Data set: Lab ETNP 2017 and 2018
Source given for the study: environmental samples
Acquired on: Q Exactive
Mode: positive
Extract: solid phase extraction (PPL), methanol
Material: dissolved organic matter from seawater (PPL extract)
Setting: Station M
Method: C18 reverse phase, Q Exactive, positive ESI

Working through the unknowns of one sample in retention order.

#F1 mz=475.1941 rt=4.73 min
  91.0542   98 "C7H7+"
  95.0855   57 "C7H11+"
  105.0698   62 "C8H9+"
  107.0856   74 "C8H11+"
  109.0647   65 "C7H9O+"
  123.0805   61 "C8H11O+"
  125.0597   59 "C7H9O2+"
  131.0856   61 "C10H11+"
  133.1012   67 "C10H13+"
  135.0806   56 "C9H11O+"
  157.1012   66 "C12H13+"
  159.0807   57 "C11H11O+"
  161.0963   60 "C11H13O+"
  173.0963   91 "C12H13O+"
  175.0750   65 "C11H11O2+"
  175.1114   73 "C12H15O+"
  187.1116   65 "C13H15O+"
  189.0912   79 "C12H13O2+"
  199.1117   58 "C14H15O+"
  211.1123   58 "C15H15O+"
  241.1223   56 "C16H17O2+"
  309.1852   56 "C21H25O2+"
  337.1423   76
  365.1760   56
  397.1625   62 "C21H26NaO6+"
  415.1763   60 "C23H27O7+"
  457.2238   78
  475.1946   999 "C23H32NaO9+ precursor"
Call: Ion formula probably C23H32NaO9+.

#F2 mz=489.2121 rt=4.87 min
  91.0542   207 "C7H7+"
  93.0700   102 "C7H9+"
  105.0700   89 "C8H9+"
  107.0856   100 "C8H11+"
  109.0649   135 "C7H9O+"
  109.1015   113 "C8H13+"
  119.0856   89 "C9H11+"
  121.1011   86 "C9H13+"
  131.0860   88 "C10H11+"
  133.1015   84 "C10H13+"
  135.0807   133 "C9H11O+"
  145.1012   93 "C11H13+"
  147.0809   109 "C10H11O+"
  149.0963   84 "C10H13O+"
  159.0801   98 "C11H11O+"
  161.0967   111 "C11H13O+"
  163.0758   111 "C10H11O2+"
  173.0961   84 "C12H13O+"
  175.1123   92 "C12H15O+"
  189.0911   92 "C12H13O2+"
  201.0907   107 "C13H13O2+"
  213.0921   100
  229.1222   101 "C15H17O2+"
  243.1014   84 "C15H15O3+"
  281.1540   85 "C19H21O2+"
  309.1499   99
  351.1593   92 "C22H23O4+"
  489.2143   999 "C26H33O9+ precursor"
Call: Ion formula probably C26H33O9+.

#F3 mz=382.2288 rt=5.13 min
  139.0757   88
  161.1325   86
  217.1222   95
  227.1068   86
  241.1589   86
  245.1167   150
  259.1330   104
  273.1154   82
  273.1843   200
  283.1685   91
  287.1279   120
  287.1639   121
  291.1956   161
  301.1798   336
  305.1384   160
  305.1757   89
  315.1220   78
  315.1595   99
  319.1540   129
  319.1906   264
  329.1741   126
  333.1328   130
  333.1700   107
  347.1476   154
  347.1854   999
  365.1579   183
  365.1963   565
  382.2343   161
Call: Probably not a sample metabolite as such: calcium adduct ion, CaC14H38N4O3S+.

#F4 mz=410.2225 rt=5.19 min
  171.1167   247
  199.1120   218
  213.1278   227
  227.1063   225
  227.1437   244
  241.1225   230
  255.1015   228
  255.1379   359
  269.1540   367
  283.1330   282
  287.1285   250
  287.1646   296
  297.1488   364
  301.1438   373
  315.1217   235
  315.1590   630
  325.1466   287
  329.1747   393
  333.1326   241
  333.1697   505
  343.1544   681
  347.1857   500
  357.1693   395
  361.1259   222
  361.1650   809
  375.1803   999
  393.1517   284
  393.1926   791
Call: Low-mass fragments fit 171.1167 C13H15+.

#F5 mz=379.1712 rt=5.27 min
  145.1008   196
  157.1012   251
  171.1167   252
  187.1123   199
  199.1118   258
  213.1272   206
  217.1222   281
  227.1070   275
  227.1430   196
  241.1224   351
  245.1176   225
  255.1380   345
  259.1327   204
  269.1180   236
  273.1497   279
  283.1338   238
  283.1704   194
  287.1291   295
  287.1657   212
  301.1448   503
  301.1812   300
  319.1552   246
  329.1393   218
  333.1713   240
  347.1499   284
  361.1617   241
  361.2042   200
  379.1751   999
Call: Probably not a sample metabolite as such: calcium adduct ion, CaC15H33NO5S+.

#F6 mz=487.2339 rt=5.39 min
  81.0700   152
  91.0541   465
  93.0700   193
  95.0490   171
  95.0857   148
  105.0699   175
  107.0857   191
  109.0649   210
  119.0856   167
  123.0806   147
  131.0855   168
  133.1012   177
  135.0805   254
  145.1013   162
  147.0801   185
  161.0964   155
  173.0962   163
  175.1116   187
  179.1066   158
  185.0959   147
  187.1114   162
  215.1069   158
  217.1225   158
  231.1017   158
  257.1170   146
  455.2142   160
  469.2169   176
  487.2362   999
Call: Tentative formulas, best first: C27H35O8+, score 0.22. Low-mass fragments fit 145.1013 C11H13+, 135.0805 C9H11O+, 133.1012 C10H13+, 131.0855 C10H11+, 123.0806 C8H11O+, 119.0856 C9H11+, 109.0649 C7H9O+, 107.0857 C8H11+, 105.0699 C8H9+, 95.0857 C7H11+, 95.0490 C6H7O+, 93.0700 C7H9+, 91.0541 C7H7+, 81.0700 C6H9+. Often a marker: 91.0541 (benzyl or tropylium); isomers are possible.

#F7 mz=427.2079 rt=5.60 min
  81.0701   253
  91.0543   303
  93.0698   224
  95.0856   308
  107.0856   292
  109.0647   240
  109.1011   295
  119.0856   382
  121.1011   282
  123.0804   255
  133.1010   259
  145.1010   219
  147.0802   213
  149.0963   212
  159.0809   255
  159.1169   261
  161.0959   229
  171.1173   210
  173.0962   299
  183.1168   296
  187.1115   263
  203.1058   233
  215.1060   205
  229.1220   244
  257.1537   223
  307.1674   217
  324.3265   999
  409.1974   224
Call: Precursor loses H2O to 409.1974. Low-mass fragments fit 171.1173 C13H15+, 159.1169 C12H15+, 149.0963 C10H13O+, 145.1010 C11H13+, 133.1010 C10H13+, 123.0804 C8H11O+, 121.1011 C9H13+, 119.0856 C9H11+, 109.1011 C8H13+, 109.0647 C7H9O+, 107.0856 C8H11+, 95.0856 C7H11+, 93.0698 C7H9+, 91.0543 C7H7+, 81.0701 C6H9+. Often a marker: 91.0543 (benzyl or tropylium); isomers are possible.

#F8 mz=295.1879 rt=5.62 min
  81.0700   134 "C6H9+"
  83.0856   174 "C6H11+"
  85.0285   611 "C4H5O2+"
  93.0699   125 "C7H9+"
  95.0854   198 "C7H11+"
  101.0232   240 "C4H5O3+"
  105.0699   144 "C8H9+"
  107.0853   222 "C8H11+"
  109.1014   254 "C8H13+"
  119.0854   193 "C9H11+"
  121.1010   279 "C9H13+"
  123.0806   188 "C8H11O+"
  133.0646   362 "C9H9O+"
  133.1009   270 "C10H13+"
  137.0961   142 "C9H13O+"
  139.1116   296 "C9H15O+"
  147.1165   174 "C11H15+"
  149.0232   267
  161.0960   216 "C11H13O+"
  175.1116   380 "C12H15O+"
  189.0909   131
  193.1223   388 "C12H17O2+"
  203.1067   269
  217.1227   158
  221.1170   999
  239.1274   177
  277.1806   150
  277.2159   162
Call: Ion formula probably C15H28NaO4+. This ion alone may not settle the call.

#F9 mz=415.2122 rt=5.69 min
  81.0700   70 "C6H9+"
  83.0493   65 "C5H7O+"
  91.0543   121 "C7H7+"
  95.0855   68 "C7H11+"
  105.0701   62 "C8H9+"
  107.0857   103 "C8H11+"
  109.0648   69 "C7H9O+"
  119.0856   999 "C9H11+"
  121.1011   90 "C9H13+"
  123.0804   64 "C8H11O+"
  133.1013   63 "C10H13+"
  135.0806   67 "C9H11O+"
  145.1011   73 "C11H13+"
  157.1014   110 "C12H13+"
  161.0961   79 "C11H13O+"
  171.1166   72 "C13H15+"
  173.0959   69 "C12H13O+"
  175.1117   69 "C12H15O+"
  187.1120   66 "C13H15O+"
  221.1329   77 "C17H17+"
  309.1486   67 "C20H21O3+"
  323.1638   87 "C21H23O3+"
  337.1797   89 "C22H25O3+"
  355.1912   96 "C22H27O4+"
  383.1849   97 "C23H27O5+"
  397.1943   130
  397.2398   92
  415.2102   900 "C24H31O6+ precursor"
Call: [M+H]+ of C24H30O6; probably Eplerenone, COC(=O)C1CC2=CC(=O)CCC2(C)C23OC2CC2(C)C(CCC24CCC(=O)O4)C13 or a near isomer. This scan alone may not settle the call.
Possible structures for C24H30O6 [M+H]+ (probability): Eplerenone, COC(=O)C1CC2=CC(=O)CCC2(C)C23OC2CC2(C)C(CCC24CCC(=O)O4)C13 0.40 | COC(=O)C1CC2=CC(=O)CCC2(C)C2C3OC3C3(C)C(CCC34CCC(=O)O4)C12 0.19 | COC(=O)C1C=C2CC(=O)CCC2(C)C2C(=O)CC3(C)C(CCC34CCC(=O)O4)C12 0.06 | COC(=O)C1CC2=CC(=O)CCC2(C)C23OC2CC2(C)C(CCC24CC(=O)CO4)C13 0.05 | none of these 0.30

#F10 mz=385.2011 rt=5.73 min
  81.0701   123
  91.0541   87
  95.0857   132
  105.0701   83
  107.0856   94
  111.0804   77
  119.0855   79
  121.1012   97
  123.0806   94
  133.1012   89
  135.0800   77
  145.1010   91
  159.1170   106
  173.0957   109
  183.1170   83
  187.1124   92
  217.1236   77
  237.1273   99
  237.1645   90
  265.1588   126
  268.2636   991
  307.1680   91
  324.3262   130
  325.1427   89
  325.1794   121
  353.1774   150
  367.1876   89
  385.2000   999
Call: Ion formula probably C23H29O5+.

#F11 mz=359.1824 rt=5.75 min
  107.0855   153 "C8H11+"
  109.0649   241 "C7H9O+"
  119.0854   179 "C9H11+"
  121.1013   138 "C9H13+"
  145.1013   140 "C11H13+"
  157.1012   175 "C12H13+"
  171.1173   150 "C13H15+"
  183.1169   199 "C14H15+"
  197.1331   186 "C15H17+"
  211.1481   345 "C16H19+"
  213.1279   140 "C15H17O+"
  225.1281   214 "C16H17O+"
  239.1432   276 "C17H19O+"
  253.1225   158 "C17H17O2+"
  253.1593   182 "C18H21O+"
  267.1400   213
  267.1723   200 "C17H24NaO+"
  271.1692   583 "C18H23O2+"
  281.1538   209 "C19H21O2+"
  285.1478   182 "C18H21O3+"
  299.1641   363 "C19H23O3+"
  309.1488   137
  313.1799   199
  327.1594   261
  327.1960   147
  341.1749   413
  341.2120   165
  359.1830   999 "C19H28NaO5+ precursor"
Call: Ion formula probably C19H28NaO5+.

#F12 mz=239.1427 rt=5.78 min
  81.0700   60 "C6H9+"
  83.0492   28 "C5H7O+"
  89.0598   29
  93.0699   34 "C7H9+"
  95.0854   88 "C7H11+"
  105.0698   42 "C8H9+"
  107.0857   71 "C8H11+"
  109.1011   135 "C8H13+"
  119.0852   53 "C9H11+"
  121.1010   45 "C9H13+"
  123.0803   62 "C8H11O+"
  123.1166   40 "C9H15+"
  133.1010   39 "C10H13+"
  137.0960   44 "C9H13O+"
  137.1323   31
  147.1165   69 "C11H15+"
  151.1118   32 "C10H15O+"
  161.1323   55
  163.1479   35
  165.0907   36
  165.1275   73
  167.1066   118
  179.0853   44 "C14H11+"
  179.1430   42
  203.1792   29
  207.1379   95
  221.1896   64
  239.1431   999 "C17H19O+ precursor"
Call: Ion formula probably C17H19O+.

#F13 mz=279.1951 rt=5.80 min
  81.0700   14 "C6H9+"
  95.0855   15 "C7H11+"
  107.0856   15 "C8H11+"
  119.0854   13 "C9H11+"
  121.1011   21 "C9H13+"
  135.1169   13 "C10H15+"
  145.1011   17 "C11H13+"
  149.0233   178
  149.0961   50 "C10H13O+"
  159.1166   15 "C12H15+"
  161.1321   13 "C12H17+"
  163.1118   37 "C11H15O+"
  167.0704   16 "C9H11O3+"
  173.0963   14
  173.1321   13 "C13H17+"
  191.1066   61 "C12H15O2+"
  201.0462   17
  205.1219   17 "C13H17O2+"
  205.1586   35 "C14H21O+"
  219.0570   163
  219.1384   14 "C14H19O2+"
  219.1743   81 "C15H23O+"
  223.1329   91 "C13H19O3+"
  247.1330   14
  247.1695   30 "C16H23O2+"
  261.1846   17 "C17H25O2+"
  264.1718   24 "C16H24O3+•"
  279.1954   999 "C17H27O3+ precursor"
Call: Ion C17H27O3+, likely [M+H]+ of C17H26O3; structure open.

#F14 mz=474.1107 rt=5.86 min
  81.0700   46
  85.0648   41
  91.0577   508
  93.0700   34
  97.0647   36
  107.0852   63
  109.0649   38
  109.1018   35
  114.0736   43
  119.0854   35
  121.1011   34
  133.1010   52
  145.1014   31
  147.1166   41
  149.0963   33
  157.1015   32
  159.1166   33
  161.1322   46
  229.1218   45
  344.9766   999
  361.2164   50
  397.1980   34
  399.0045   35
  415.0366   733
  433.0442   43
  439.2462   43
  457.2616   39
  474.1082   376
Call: Precursor loses C3H9N to 415.0366. Low-mass fragments fit 133.1010 C10H13+, 107.0852 C8H11+.

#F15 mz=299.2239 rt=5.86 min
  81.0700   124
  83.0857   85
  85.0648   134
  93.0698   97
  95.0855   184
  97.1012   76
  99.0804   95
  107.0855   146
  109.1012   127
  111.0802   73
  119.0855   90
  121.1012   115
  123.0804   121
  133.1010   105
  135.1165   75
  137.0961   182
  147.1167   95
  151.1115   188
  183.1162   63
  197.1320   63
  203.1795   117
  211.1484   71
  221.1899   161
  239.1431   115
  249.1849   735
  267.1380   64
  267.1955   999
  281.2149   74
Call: Low-mass fragments fit 135.1165 C10H15+, 121.1012 C9H13+, 109.1012 C8H13+, 107.0855 C8H11+, 99.0804 C6H11O+, 97.1012 C7H13+, 95.0855 C7H11+, 93.0698 C7H9+, 85.0648 C5H9O+, 83.0857 C6H11+, 81.0700 C6H9+.
